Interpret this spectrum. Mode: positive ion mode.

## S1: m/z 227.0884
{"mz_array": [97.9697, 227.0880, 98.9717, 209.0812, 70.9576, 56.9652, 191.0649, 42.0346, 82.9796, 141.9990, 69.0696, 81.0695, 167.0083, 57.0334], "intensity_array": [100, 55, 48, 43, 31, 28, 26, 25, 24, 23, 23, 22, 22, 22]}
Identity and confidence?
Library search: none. No formula scored well. By mass alone: 81.0695 C6H9+, 69.0696 C5H9+, 57.0334 C3H5O+. tR 6.6 min.

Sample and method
Organism or sample type: Homo sapiens
Acquired on: 6545 Q-TOF LC/MS
Dataset: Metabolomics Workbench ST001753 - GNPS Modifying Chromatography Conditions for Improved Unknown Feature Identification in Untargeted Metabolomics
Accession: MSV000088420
